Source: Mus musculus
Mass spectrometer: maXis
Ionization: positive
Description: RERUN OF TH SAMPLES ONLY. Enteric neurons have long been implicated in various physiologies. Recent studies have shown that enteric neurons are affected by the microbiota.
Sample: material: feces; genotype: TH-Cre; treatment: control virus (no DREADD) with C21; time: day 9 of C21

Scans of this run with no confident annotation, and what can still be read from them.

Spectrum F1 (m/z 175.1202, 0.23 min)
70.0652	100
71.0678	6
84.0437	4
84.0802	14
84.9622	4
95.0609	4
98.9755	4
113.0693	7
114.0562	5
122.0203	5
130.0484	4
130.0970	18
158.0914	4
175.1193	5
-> Likely Arginine, NC(N)=NCCCC(N)C(=O)O (C6H14N4O2, [M+H]+). Likely class: Carboxylic acids and derivatives. Confidence 0.81.
Ranked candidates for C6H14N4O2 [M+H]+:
- 81% Arginine, NC(N)=NCCCC(N)C(=O)O
- 19% not listed
Annotated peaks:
- 175.1193 = C6H15N4O2+ (precursor)
- 130.0970 = C5H12N3O+ (CH3NO lost)
- 95.0609 = C5H7N2+ (CH8N2O2 lost)
- 84.0802 = C5H10N+ (CH5N3O2 lost)
- 84.0437 = C4H6NO+ (C2H9N3O lost)
- 70.0652 = C4H8N+

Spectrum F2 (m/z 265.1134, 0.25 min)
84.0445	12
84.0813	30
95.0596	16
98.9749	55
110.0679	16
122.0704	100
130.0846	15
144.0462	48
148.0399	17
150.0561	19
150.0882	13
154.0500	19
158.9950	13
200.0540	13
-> Best ion formula, uncertain: C12H17N4OS+. Likely class: Diazines. Confidence 0.74.
Annotated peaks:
- 122.0704 = C6H8N3+
- 95.0596 = C5H7N2+
- 84.0813 = C5H10N+
- 84.0445 = C4H6NO+

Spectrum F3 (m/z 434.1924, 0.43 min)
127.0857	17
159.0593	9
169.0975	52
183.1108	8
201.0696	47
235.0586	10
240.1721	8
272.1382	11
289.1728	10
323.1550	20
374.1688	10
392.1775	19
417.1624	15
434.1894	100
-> C17H32N5O4S2+; most likely C17H31N5O4S2 as [M+H]+. No structure assigned. A better scan would help confirm this. Confidence 0.80.
Annotated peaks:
- 434.1894 = C17H32N5O4S2+ (precursor)
- 417.1624 = C17H29N4O4S2+ (NH3 lost)
- 392.1775 = C15H30N5O3S2+ (C2H2O lost)
- 323.1550 = C12H27N4O2S2+
- 235.0586 = C13H15S2+
- 183.1108 = C7H13N5O+•
- 127.0857 = C6H11N2O+

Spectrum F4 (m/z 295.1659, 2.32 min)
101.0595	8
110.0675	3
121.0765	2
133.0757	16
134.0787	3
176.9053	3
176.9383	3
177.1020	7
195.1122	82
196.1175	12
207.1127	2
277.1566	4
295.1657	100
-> Best ion formula, uncertain: C15H23N2O4+. Confidence 0.61.
Annotated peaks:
- 295.1657 = C15H23N2O4+ (precursor)
- 195.1122 = C10H15N2O2+
- 177.1020 = C10H13N2O+
- 133.0757 = C8H9N2+
- 101.0595 = C5H9O2+

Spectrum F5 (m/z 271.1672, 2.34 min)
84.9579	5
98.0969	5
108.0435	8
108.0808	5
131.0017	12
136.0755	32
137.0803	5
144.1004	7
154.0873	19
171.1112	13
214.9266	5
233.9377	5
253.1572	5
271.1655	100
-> C13H23N2O4+; most likely C13H22N2O4 as [M+H]+. No structure assigned. A better scan would help confirm this. Confidence 0.73.
Annotated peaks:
- 271.1655 = C13H23N2O4+ (precursor)
- 171.1112 = C8H15N2O2+
- 144.1004 = C7H14NO2+
- 136.0755 = C8H10NO+
- 108.0808 = C7H10N+
- 108.0435 = C6H6NO+
- 98.0969 = C6H12N+

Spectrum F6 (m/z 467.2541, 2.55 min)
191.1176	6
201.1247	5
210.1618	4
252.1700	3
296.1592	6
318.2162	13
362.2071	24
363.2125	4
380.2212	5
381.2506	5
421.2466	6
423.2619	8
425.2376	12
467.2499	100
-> Best ion formula, uncertain: C22H35N4O7+. Confidence 0.58.
Ranked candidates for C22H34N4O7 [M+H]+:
- 23% CC(=O)NC(CCCCN=c1ccn(CCCCC(NC(C)=O)C(=O)O)c(C)c1O)C(=O)O
- 77% not listed
Annotated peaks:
- 467.2499 = C22H35N4O7+ (precursor)
- 425.2376 = C20H33N4O6+ (C2H2O lost)
- 381.2506 = C21H35NO5+•
- 362.2071 = C19H28N3O4+
- 318.2162 = C18H28N3O2+
- 296.1592 = C14H22N3O4+
- 252.1700 = C13H22N3O2+
- 201.1247 = C12H15N3+•
- 191.1176 = C11H15N2O+

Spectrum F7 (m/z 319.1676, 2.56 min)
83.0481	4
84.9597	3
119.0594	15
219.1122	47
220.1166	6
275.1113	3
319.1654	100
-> Best ion formula, uncertain: C17H23N2O4+. A better scan would help confirm this. Confidence 0.74.
Annotated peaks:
- 319.1654 = C17H23N2O4+ (precursor)
- 219.1122 = C12H15N2O2+
- 119.0594 = C7H7N2+
- 83.0481 = C5H7O+

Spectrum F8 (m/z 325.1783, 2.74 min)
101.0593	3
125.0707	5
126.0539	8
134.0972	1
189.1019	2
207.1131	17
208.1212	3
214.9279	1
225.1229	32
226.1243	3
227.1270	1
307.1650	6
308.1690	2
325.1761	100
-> C16H25N2O5+; most likely C16H24N2O5 as [M+H]+. No structure assigned. A better scan would help confirm this. Confidence 0.73.
Annotated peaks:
- 325.1761 = C16H25N2O5+ (precursor)
- 307.1650 = C16H23N2O4+ (H2O lost)
- 225.1229 = C11H17N2O3+
- 207.1131 = C11H15N2O2+
- 189.1019 = C11H13N2O+
- 126.0539 = C6H8NO2+
- 125.0707 = C6H9N2O+
- 101.0593 = C5H9O2+

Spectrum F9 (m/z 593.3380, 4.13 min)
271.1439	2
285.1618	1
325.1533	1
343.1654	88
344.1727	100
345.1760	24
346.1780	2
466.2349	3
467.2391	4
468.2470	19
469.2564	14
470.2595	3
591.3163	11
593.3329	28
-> C33H45N4O6+; most likely C33H44N4O6 as [M+H]+. No structure assigned. Likely class: Tetrapyrroles and derivatives. Confidence 0.88.
Ranked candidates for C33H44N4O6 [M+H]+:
- 12% CCC1=C(C)C(=O)NC1CC1=NC(=Cc2[nH]c(CC3NC(=O)C(CC)C3C)c(C)c2CCC(=O)O)C(CCC(=O)O)=C1C (in silico)
- 4% CCC=C(C)C(Cc1[nH]c(C=C2N=C(CC3NC(=O)C(C)=C3CC)C(C)=C2CCC(=O)O)c(CCC(=O)O)c1C)NC=O
- 84% not listed
Annotated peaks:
- 593.3329 = C33H45N4O6+ (precursor)
- 469.2564 = C28H37O6+
- 468.2470 = C26H34N3O5+
- 467.2391 = C28H35O6+
- 344.1727 = C22H22N3O+
- 343.1654 = C19H23N2O4+

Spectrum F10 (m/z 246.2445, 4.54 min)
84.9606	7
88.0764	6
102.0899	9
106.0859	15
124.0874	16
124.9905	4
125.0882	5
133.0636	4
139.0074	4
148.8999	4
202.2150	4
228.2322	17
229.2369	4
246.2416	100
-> The ion is C14H32NO2+.

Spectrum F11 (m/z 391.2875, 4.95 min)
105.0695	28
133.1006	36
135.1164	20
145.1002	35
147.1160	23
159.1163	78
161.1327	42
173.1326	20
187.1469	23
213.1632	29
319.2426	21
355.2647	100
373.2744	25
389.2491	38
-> C24H39O4+; most likely C24H38O4 as [M+H]+. No structure assigned. Likely class: Steroids and steroid derivatives. Confidence 0.79.
Ranked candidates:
- 16% CC(CCC(=O)O)C1CCC2C3CC(=O)C4CC(O)CCC4(C)C3CCC12C as [M+H]+
- 6% 3beta,7beta-Dihydroxychol-5-en-24-oic Acid, CC(CCC(=O)O)C1CCC2C3C(O)C=C4CC(O)CCC4(C)C3CCC12C as [M+H]+
- 4% Muricholic acid, CC(CCC(=O)O)C1CCC2C3C(O)C(O)C4CC(O)CCC4(C)C3CCC12C as [M+H-H2O]+
- 4% 12alpha-hydroxy-3-oxo-5beta-cholan-24-oate, CC(CCC(=O)O)C1CCC2C3CCC4CC(=O)CCC4(C)C3CC(O)C12C as [M+H]+
- 70% not listed
Annotated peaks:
- 373.2744 = C24H37O3+ (H2O lost)
- 319.2426 = C24H31+ (H8O4 lost)
- 213.1632 = C16H21+
- 187.1469 = C14H19+
- 173.1326 = C13H17+
- 161.1327 = C12H17+
- 159.1163 = C12H15+
- 147.1160 = C11H15+
- 145.1002 = C11H13+
- 135.1164 = C10H15+
- 133.1006 = C10H13+
- 105.0695 = C8H9+

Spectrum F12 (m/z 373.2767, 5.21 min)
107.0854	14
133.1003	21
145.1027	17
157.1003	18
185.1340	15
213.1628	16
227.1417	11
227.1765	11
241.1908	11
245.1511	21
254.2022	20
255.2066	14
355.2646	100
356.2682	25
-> The ion is C24H37O3+.

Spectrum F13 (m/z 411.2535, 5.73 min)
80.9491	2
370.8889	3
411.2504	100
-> The ion is C24H36NaO4+. This ion alone may not settle the call.

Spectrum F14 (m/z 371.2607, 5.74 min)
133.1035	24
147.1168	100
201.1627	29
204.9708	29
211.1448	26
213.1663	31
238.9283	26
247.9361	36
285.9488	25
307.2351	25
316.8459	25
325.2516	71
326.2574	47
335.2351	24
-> Best ion formula, uncertain: C24H35O3+. Confidence 0.90.
Annotated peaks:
- 335.2351 = C24H31O+ (2 H2O lost)
- 326.2574 = C23H34O+•
- 325.2516 = C23H33O+ (CH2O2 lost)
- 201.1627 = C15H21+
- 147.1168 = C11H15+

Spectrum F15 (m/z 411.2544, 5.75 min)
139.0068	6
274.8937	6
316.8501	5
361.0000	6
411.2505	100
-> The ion is C24H36NaO4+. This ion alone may not settle the call.

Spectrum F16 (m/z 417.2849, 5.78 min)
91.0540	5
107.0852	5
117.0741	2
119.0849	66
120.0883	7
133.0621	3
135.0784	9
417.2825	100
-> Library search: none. No confident formula. Low-mass fragments fit 119.0849 C9H11+, 107.0852 C8H11+, 91.0540 C7H7+.

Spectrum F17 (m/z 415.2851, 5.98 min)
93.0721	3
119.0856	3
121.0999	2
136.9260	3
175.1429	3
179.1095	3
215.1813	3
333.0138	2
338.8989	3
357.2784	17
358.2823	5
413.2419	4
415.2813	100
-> Tentatively ChenoDeoxyCholic acid, CC(CCC(=O)O)C1CCC2C3C(O)CC4CC(O)CCC4(C)C3CCC12C or a related isomer (C24H40O4, [M+Na]+).

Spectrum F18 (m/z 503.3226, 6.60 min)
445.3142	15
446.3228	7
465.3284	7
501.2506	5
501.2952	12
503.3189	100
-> Best ion formula, uncertain: C24H48NaO9+. A better scan would help confirm this.

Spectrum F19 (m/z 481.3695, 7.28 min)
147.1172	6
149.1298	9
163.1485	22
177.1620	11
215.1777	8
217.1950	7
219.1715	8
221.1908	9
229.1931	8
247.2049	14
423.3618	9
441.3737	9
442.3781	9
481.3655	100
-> C30H50NaO3+; most likely C30H50O3 as [M+Na]+. No structure assigned. A better scan would help confirm this. Confidence 0.79.
Annotated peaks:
- 481.3655 = C30H50NaO3+ (precursor)
- 423.3618 = C30H47O+ (H3NaO2 lost)
- 247.2049 = C17H27O+
- 219.1715 = C13H24NaO+
- 217.1950 = C16H25+
- 215.1777 = C16H23+
- 177.1620 = C13H21+
- 147.1172 = C11H15+

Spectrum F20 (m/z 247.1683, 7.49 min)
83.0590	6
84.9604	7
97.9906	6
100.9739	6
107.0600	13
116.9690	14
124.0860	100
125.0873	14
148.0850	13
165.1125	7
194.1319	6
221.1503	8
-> Best ion formula, uncertain: C12H19N6+. Confidence 0.74.
Annotated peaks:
- 221.1503 = C10H17N6+ (C2H2 lost)
- 165.1125 = C8H13N4+ (C4H6N2 lost)
- 124.0860 = C6H10N3+
- 107.0600 = C6H7N2+
- 83.0590 = C4H7N2+

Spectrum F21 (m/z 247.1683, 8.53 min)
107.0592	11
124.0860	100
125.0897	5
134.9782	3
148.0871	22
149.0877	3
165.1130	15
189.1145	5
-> Best ion formula, uncertain: C12H19N6+. Confidence 0.74.
Annotated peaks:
- 165.1130 = C8H13N4+ (C4H6N2 lost)
- 148.0871 = C8H10N3+ (C4H9N3 lost)
- 124.0860 = C6H10N3+
- 107.0592 = C6H7N2+

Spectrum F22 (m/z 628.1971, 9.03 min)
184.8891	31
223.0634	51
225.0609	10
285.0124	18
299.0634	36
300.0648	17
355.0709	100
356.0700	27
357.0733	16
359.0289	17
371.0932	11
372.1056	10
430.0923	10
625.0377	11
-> Reads as siloxane background ion. Confidence 0.95.

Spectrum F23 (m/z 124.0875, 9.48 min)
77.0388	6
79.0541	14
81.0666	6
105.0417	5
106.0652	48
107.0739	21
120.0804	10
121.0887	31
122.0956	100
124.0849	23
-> Best ion formula, uncertain: C6H10N3+. The call may need more than this one scan. Much of the strong signal is not assigned to this ion.

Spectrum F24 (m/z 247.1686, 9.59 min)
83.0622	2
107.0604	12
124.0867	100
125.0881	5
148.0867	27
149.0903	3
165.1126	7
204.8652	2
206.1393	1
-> Best ion formula, uncertain: C12H19N6+. Confidence 0.74.
Annotated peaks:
- 165.1126 = C8H13N4+ (C4H6N2 lost)
- 148.0867 = C8H10N3+ (C4H9N3 lost)
- 124.0867 = C6H10N3+
- 107.0604 = C6H7N2+

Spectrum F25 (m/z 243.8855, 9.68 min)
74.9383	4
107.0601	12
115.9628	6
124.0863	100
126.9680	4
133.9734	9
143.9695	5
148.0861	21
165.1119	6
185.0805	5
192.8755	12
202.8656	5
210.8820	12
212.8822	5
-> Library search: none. No confident formula.

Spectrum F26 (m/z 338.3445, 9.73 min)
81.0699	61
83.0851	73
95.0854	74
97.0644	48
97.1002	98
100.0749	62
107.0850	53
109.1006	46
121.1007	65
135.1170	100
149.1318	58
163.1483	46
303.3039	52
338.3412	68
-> C22H44NO+; most likely C22H43NO as [M+H]+. No structure assigned. Likely class: Fatty Acyls. Confidence 0.96.
Annotated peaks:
- 338.3412 = C22H44NO+ (precursor)
- 303.3039 = C22H39+ (H2O + NH3 lost)
- 163.1483 = C12H19+
- 149.1318 = C11H17+
- 135.1170 = C10H15+
- 121.1007 = C9H13+
- 109.1006 = C8H13+
- 107.0850 = C8H11+
- 100.0749 = C5H10NO+
- 97.1002 = C7H13+
- 97.0644 = C6H9O+
- 95.0854 = C7H11+
- 83.0851 = C6H11+
- 81.0699 = C6H9+

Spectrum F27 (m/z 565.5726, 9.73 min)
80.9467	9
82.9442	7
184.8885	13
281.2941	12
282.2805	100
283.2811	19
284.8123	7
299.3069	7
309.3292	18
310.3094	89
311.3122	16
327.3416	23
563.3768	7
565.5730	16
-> Best ion formula, uncertain: C36H73N2O2+. The call may need more than this one scan.

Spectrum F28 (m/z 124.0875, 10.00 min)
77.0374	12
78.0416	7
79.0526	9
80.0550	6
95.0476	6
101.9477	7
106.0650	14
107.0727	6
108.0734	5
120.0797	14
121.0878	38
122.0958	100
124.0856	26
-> Best ion formula, uncertain: C6H10N3+. The call may need more than this one scan. Much of the strong signal is not assigned to this ion.

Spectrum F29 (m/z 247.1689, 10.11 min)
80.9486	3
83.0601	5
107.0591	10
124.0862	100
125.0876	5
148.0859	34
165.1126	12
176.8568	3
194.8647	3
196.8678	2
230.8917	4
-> Best ion formula, uncertain: C12H19N6+. Confidence 0.74.
Annotated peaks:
- 165.1126 = C8H13N4+ (C4H6N2 lost)
- 148.0859 = C8H10N3+ (C4H9N3 lost)
- 124.0862 = C6H10N3+
- 107.0591 = C6H7N2+
- 83.0601 = C4H7N2+
